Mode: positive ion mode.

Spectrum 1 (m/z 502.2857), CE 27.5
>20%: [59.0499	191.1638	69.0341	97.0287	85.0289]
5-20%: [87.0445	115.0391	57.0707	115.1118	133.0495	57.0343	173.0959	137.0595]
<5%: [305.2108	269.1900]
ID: Low-mass fragments fit 133.0495 C5H9O4+, 115.1118 C7H15O+, 115.0391 C5H7O3+, 97.0287 C5H5O2+, 87.0445 C4H7O2+, 85.0289 C4H5O2+. No formula scored well. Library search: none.

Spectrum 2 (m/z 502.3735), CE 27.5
>20%: [81.0704 [C6H9+]	97.1015 [C7H13+]	67.0549 [C5H7+]	55.0550 [C4H7+]	95.0859 [C7H11+]	125.0960 [C8H13O+]	83.0860 [C6H11+]	431.3146 [C27H43O4+ (loss of H9NO3)]	107.0857 [C8H11+]	93.0703 [C7H9+]	279.2312 [C18H31O2+]	79.0548 [C6H7+]	467.3364 [C27H47O6+ (loss of H2O + NH3)]	109.1015 [C8H13+]	189.1117 [C9H17O4+]	297.2419 [C18H33O3+]	69.0705 [C5H9+]	449.3252 [C27H45O5+ (loss of 2 H2O + NH3)]	121.1011 [C9H13+]	105.0702 [C8H9+]	91.0546 [C7H7+]	119.0855 [C9H11+]]
5-20%: [131.0856 [C10H11+]	133.1009 [C10H13+]	261.2211 [C18H29O+]	135.1164 [C10H15+]	145.1008 [C11H13+]	161.1318 [C12H17+]	117.0699 [C9H9+]	147.1169 [C11H15+]	159.1168 [C12H15+]	135.0806 [C9H11O+]	55.0186 [C3H3O+]	153.0909 [C9H13O2+]	173.1330 [C13H17+]	69.0342 [C4H5O+]]
ID: C27H52NO7+; most likely C27H48O7 as [M+NH4]+. No structure assigned. Estimated probability 0.74.

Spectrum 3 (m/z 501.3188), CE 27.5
>20%: [501.3176 [precursor]]
<5%: [357.2392 [C21H34NaO3+]	119.0857 [C9H11+]	167.0680 [C7H12NaO3+]	483.3104	95.0857 [C7H11+]	107.0859 [C8H11+]	133.1013 [C10H13+]	145.1010 [C11H13+]	69.0708 [C5H9+]	81.0701 [C6H9+]	143.0858 [C11H11+]	161.1328 [C12H17+]]
ID: Best ion formula, uncertain: C28H46NaO6+. Estimated probability 0.78.

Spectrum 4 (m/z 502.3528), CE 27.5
>20%: [313.2730 [C19H37O3+]	107.0857 [C8H11+]	93.0703 [C7H9+]	119.0856 [C9H11+]	95.0859 [C7H11+]	57.0707 [C4H9+]	105.0701 [C8H9+]	81.0705 [C6H9+]	145.1009 [C11H13+]	187.1479 [C14H19+]	121.1013 [C9H13+]	109.1014 [C8H13+]	133.1010 [C10H13+]	91.0545 [C7H7+]	147.1169 [C11H15+]	67.0550 [C5H7+]	159.1172 [C12H15+]	69.0706 [C5H9+]	71.0862 [C5H11+]	131.0855 [C10H11+]	55.0550 [C4H7+]	157.1013 [C12H13+]	173.1322 [C13H17+]	175.1482 [C13H19+]	79.0549 [C6H7+]	439.3199 [C29H43O3+ (loss of CH5NO2)]	149.1327 [C11H17+]	123.1171 [C9H15+]	215.1432 [C15H19O+]	135.1167 [C10H15+]]
5-20%: [273.1848 [C18H25O2+]	143.0853 [C11H11+]	57.0343 [C3H5O+]	502.3553 [precursor]	161.1324 [C12H17+]	467.3175 [C30H43O4+ (loss of H2O + NH3)]]
ID: C30H48NO5+; most likely C30H44O5 as [M+NH4]+. No structure assigned. Estimated probability 0.84.

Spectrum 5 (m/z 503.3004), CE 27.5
>20%: [113.0599 [C6H9O2+]	95.0494 [C6H7O+]	67.0549 [C5H7+]	69.0341 [C4H5O+]	373.2366 [C23H33O4+]	71.0497 [C4H7O+]	355.2257]
5-20%: [337.2149	105.0698 [C8H9+]	57.0343 [C3H5O+]	119.0854 [C9H11+]	125.0599 [C7H9O2+]	83.0496 [C5H7O+]	81.0704 [C6H9+]	107.0858 [C8H11+]	95.0860 [C7H11+]	159.1165 [C12H15+]	85.0653 [C5H9O+]	121.1009 [C9H13+]	93.0705 [C7H9+]	145.1010 [C11H13+]	57.0706 [C4H9+]	147.1167 [C11H15+]	133.1010 [C10H13+]	65.0392 [C5H5+]	153.0546 [C8H9O3+]	109.1016 [C8H13+]	135.1166 [C10H15+]	131.0853 [C10H11+]	79.0548 [C6H7+]	175.1485 [C13H19+]	201.1637 [C15H21+]]
<5%: [91.0543 [C7H7+]	69.0703	185.1330	155.0701]
ID: C29H43O7+; most likely C29H42O7 as [M+H]+. No structure assigned. Estimated probability 0.72.
Chance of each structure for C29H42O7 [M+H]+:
- CC1OC(OC2CCC3(C)C(CCC4C3CC(O)C3(C)C(C5=CC(=O)OC5)CCC43O)C2)C=CC1O 0.08
- CC1CC(O)C2OC3CC4(C)C(CCC5C4CCC4(C)C(C6=CC(=O)OC6)CCC54O)CC3OC2O1 (in silico) 0.07
- not listed 0.85

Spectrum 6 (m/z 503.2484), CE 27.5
>20%: [191.1427 [C13H19O+]	69.0341 [C4H5O+]	209.1534 [C13H21O2+]	85.0289 [C4H5O2+]	97.0287 [C5H5O2+]	173.1320 [C13H17+]	323.1841	107.0857 [C8H11+]	135.0804 [C9H11O+]	125.0959 [C8H13O+]	121.1012 [C9H13+]	95.0858 [C7H11+]	177.0542 [C10H9O3+]	131.0854 [C10H11+]	149.0961 [C10H13O+]	109.0651 [C7H9O+]	119.0857 [C9H11+]]
5-20%: [105.0704 [C8H9+]	81.0703 [C6H9+]	133.1011 [C10H13+]	145.1010 [C11H13+]	57.0342 [C3H5O+]	83.0497 [C5H7O+]	93.0702 [C7H9+]	135.1168 [C10H15+]	69.0705 [C5H9+]	91.0544 [C7H7+]	145.0285 [C9H5O2+]	81.0340 [C5H5O+]	158.1089 [C12H14+•]	147.1166 [C11H15+]	115.0392 [C5H7O3+]	123.0804 [C8H11O+]	149.1323 [C11H17+]	86.0968	79.0547 [C6H7+]]
ID: C24H39O11+; most likely C24H38O11 as [M+H]+. No structure assigned. Estimated probability 0.83.

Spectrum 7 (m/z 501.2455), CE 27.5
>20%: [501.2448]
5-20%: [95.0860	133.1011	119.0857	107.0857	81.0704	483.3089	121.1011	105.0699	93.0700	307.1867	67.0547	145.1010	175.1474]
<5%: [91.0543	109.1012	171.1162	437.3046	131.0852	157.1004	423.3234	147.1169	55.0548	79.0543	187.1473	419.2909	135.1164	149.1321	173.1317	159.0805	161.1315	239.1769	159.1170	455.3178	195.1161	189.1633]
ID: Low-mass fragments fit 159.1170 C12H15+, 149.1321 C11H17+, 147.1169 C11H15+, 145.1010 C11H13+, 133.1011 C10H13+, 131.0852 C10H11+, 121.1011 C9H13+, 119.0857 C9H11+, 109.1012 C8H13+, 107.0857 C8H11+, 105.0699 C8H9+, 95.0860 C7H11+, 93.0700 C7H9+, 91.0543 C7H7+, 81.0704 C6H9+, 79.0543 C6H7+, 67.0547 C5H7+. No formula scored well. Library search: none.

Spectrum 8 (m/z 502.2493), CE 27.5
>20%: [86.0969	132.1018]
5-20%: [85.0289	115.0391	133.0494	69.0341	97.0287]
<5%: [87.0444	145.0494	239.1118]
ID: Formula candidates: C20H40NO13+ (84% of fragment height). Assuming C20H40NO13+: assigned ions: 145.0494 C6H9O4+, 133.0494 C5H9O4+, 115.0391 C5H7O3+, 97.0287 C5H5O2+, 87.0444 C4H7O2+, 85.0289 C4H5O2+, 69.0341 C4H5O+. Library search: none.

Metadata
Species named by the depositors: Crataegus pinnatifida
Acquired on: Q Exactive
Study: Reference metabolome of Crataegus pinnatifida, several tissues, redundant spectra removed
